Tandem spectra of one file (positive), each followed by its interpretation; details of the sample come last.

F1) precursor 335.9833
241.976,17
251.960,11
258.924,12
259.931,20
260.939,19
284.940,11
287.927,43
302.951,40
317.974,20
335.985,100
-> Reads as inorganic or metal-containing ion. Confidence 0.80. RT 6.9 min.

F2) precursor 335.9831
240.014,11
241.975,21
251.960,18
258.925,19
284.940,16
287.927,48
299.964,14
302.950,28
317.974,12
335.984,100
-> Reads as inorganic or metal-containing ion. Confidence 0.80. RT 7.2 min.

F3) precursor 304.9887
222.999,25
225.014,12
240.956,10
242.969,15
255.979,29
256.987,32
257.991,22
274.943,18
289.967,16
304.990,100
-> Reads as inorganic or metal-containing ion. Confidence 0.80. RT 7.0 min.

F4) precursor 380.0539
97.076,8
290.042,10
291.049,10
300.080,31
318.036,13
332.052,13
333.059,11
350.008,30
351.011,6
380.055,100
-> Likely iron adduct ion: FeC16H20O7+. Confidence 0.61. RT 7.1 min.

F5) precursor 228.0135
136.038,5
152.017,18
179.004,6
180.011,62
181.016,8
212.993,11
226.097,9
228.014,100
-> Losses from the precursor: CH4S to 180.011. Formula candidates: C9H10NO2S2+ (65% of fragment height). If right, neutral C9H9NO2S2, [M+H]+. Under C9H10NO2S2+: assigned ions: 180.011 C8H6NO2S+, 152.017 C7H6NOS+, 136.038 C7H6NO2+. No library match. RT 6.9 min.

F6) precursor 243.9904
120.080,9
185.950,8 = C6H4NS3+
194.026,21
196.994,8
213.944,78 = C7H4NOS3+
214.947,8
215.940,7
228.967,45 = C8H7NOS3+•
242.029,20
243.991,100 = C9H10NOS3+ precursor
-> C9H10NOS3+; most likely C9H9NOS3 as [M+H]+. No structure assigned. Class: Benzothiazoles. This scan alone may not settle the call. Confidence 0.90. RT 7.2 min.

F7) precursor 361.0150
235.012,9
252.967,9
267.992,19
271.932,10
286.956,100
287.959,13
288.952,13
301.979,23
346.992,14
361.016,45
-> Reads as inorganic or metal-containing ion. Confidence 0.80. RT 8.0 min.

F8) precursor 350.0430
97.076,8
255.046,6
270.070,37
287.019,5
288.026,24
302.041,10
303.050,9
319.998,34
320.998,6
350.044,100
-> Losses from the precursor: CH4S to 302.041. Low-mass fragments fit 97.076 C5H9N2+. Formula candidates: C14H12N3O6S+ (93% of fragment height). If right, neutral C14H11N3O6S, [M+H]+. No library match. RT 7.4 min.

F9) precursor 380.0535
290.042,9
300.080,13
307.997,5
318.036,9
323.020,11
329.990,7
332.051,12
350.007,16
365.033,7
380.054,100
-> Likely iron adduct ion: FeC16H20O7+. Confidence 0.57. RT 7.4 min.

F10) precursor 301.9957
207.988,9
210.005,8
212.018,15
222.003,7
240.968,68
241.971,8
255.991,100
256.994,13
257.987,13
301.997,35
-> Reads as metal adduct ion. Confidence 0.57. RT 6.8 min.

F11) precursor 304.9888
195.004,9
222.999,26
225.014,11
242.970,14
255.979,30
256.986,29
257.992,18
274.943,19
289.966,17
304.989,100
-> Reads as inorganic or metal-containing ion. Confidence 0.80. RT 7.0 min.

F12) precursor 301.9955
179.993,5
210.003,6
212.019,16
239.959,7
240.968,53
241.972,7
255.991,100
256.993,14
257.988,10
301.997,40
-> Reads as metal adduct ion. Confidence 0.57. RT 6.8 min.

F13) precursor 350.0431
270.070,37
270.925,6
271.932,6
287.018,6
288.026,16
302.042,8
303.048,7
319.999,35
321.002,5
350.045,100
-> Formula candidates: C8H11F3N3O9+ (61% of fragment height); C14H12N3O6S+ (71% of fragment height). If right, neutral C8H10F3N3O9, [M+H]+. Under C8H11F3N3O9+: main product ions: 319.999 C6H5F3N3O9+, 302.042 C7H10F2N3O8+, 288.026 C6H8F2N3O8+. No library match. RT 7.7 min.

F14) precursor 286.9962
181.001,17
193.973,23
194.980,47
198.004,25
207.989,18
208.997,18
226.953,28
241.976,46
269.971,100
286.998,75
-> Likely iron adduct ion: FeC8H11N2O6+. Confidence 0.86. RT 7.2 min.

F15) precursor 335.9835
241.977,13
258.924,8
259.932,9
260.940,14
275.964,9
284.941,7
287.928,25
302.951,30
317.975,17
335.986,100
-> Reads as inorganic or metal-containing ion. Confidence 0.80. RT 6.9 min.

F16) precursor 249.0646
91.054,4
119.049,11
130.029,29
197.984,8
221.071,14 = C14H9N2O+
246.992,5
249.066,100 = C15H9N2O2+ precursor
-> Likely Tryptanthrin, O=C1c2ccccc2-n2c1nc1ccccc1c2=O (C15H8N2O2, [M+H]+). Class: Diazanaphthalenes. Confidence 0.71. RT 7.9 min.
Possible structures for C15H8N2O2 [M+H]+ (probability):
- Tryptanthrin, O=C1c2ccccc2-n2c1nc1ccccc1c2=O: 0.71
- Isoindolo[1,2-b]quinazoline-10,12-dione, O=C1c2ccccc2-c2nc3ccccc3c(=O)n21: 0.12
- not listed: 0.17

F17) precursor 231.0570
88.021,11 = C3H6NS+
116.048,6
144.044,100 = C9H6NO+
145.047,8
231.058,13 = C12H11N2OS+ precursor
-> Tentatively 3-(4,5-dihydro-1,3-thiazole-2-carbonyl)-1H-indole, O=C(C1=NCCS1)c1c[nH]c2ccccc12 (C12H10N2OS, [M+H]+). Class: Indoles and derivatives. Confidence 0.56. RT 7.6 min.
Possible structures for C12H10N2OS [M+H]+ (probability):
- 3-(4,5-dihydro-1,3-thiazole-2-carbonyl)-1H-indole, O=C(C1=NCCS1)c1c[nH]c2ccccc12: 0.56
- not listed: 0.44

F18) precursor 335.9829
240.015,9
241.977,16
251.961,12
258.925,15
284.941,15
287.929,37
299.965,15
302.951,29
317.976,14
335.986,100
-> Reads as inorganic or metal-containing ion. Confidence 0.80. RT 7.2 min.

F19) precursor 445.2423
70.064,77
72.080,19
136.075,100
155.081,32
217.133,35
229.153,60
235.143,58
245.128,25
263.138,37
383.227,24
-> Low-mass fragments fit 72.080 C4H10N+, 70.064 C4H8N+. Commonly read as 70.064 (proline immonium), though other structures fit. Formula candidates: C23H33N4O5+ (91% of fragment height). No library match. RT 6.8 min.

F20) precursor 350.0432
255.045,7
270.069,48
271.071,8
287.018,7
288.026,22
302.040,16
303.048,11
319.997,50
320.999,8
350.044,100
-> Losses from the precursor: CH4S to 302.040. Formula candidates: C14H12N3O6S+ (89% of fragment height). If right, neutral C14H11N3O6S, [M+H]+. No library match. RT 7.5 min.

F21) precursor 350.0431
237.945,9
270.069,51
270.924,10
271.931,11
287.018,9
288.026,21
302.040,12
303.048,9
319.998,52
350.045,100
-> Losses from the precursor: CH4S to 302.040. Formula candidates: C14H12N3O6S+ (63% of fragment height). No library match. RT 7.7 min.

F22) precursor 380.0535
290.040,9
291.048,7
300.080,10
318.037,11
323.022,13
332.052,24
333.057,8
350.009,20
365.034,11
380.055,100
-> Likely iron adduct ion: FeC16H20O7+. Confidence 0.57. RT 7.4 min.

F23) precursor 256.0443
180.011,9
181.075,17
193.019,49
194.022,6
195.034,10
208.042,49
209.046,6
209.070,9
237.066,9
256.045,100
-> Likely calcium adduct ion: CaC10H16O3S+. Confidence 0.70. RT 7.5 min.

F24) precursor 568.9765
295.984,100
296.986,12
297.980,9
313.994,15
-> Reads as inorganic or metal-containing ion. Confidence 0.80. RT 6.8 min.

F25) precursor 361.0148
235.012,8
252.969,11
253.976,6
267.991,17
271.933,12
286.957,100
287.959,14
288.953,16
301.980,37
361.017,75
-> Reads as inorganic or metal-containing ion. Confidence 0.80. RT 7.8 min.

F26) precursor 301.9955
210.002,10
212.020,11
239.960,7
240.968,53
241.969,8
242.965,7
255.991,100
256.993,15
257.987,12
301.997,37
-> Reads as metal adduct ion. Confidence 0.57. RT 6.8 min.

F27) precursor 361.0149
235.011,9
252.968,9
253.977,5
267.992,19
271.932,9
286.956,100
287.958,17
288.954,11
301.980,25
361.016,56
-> Reads as inorganic or metal-containing ion. Confidence 0.80. RT 7.7 min.

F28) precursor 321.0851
247.086,100 = C16H11N2O+
248.090,16
257.070,6 = C17H9N2O+
275.081,6 = C17H11N2O2+
303.076,26 = C18H11N2O3+
304.079,4
321.086,60 = C18H13N2O4+ precursor
-> C18H13N2O4+; most likely C18H12N2O4 as [M+H]+. No structure assigned. Confidence 0.73. RT 7.5 min.

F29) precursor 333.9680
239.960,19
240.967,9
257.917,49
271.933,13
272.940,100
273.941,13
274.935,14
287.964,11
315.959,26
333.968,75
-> Reads as inorganic or metal-containing ion. Confidence 0.80. RT 8.1 min.

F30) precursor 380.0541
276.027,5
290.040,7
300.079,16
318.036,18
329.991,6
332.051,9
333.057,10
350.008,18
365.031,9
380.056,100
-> Likely iron adduct ion: FeC16H20O7+. Confidence 0.61. RT 7.1 min.

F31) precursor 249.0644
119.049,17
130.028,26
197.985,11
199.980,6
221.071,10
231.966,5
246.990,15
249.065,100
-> Likely Tryptanthrin, O=C1c2ccccc2-n2c1nc1ccccc1c2=O (C15H8N2O2, [M+H]+). RT 7.9 min.

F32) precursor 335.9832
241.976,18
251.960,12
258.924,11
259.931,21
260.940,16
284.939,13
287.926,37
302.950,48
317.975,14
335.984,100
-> Reads as inorganic or metal-containing ion. Confidence 0.80. RT 7.0 min.

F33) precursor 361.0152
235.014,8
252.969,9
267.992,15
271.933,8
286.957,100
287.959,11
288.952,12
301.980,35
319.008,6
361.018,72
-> Reads as inorganic or metal-containing ion. Confidence 0.80. RT 7.8 min.

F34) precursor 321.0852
247.086,100 = C16H11N2O+
248.089,16
257.071,6 = C17H9N2O+
275.081,5 = C17H11N2O2+
303.076,25 = C18H11N2O3+
304.078,6
321.087,51 = C18H13N2O4+ precursor
-> C18H13N2O4+; most likely C18H12N2O4 as [M+H]+. No structure assigned. Confidence 0.73. RT 7.7 min.

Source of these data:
Sample origin: Burkholderia
MS platform: impact
Run details: medium: LB
Project: Burkholderia trimethoprim LB
Keywords: Burkholderia, Trimethoprim
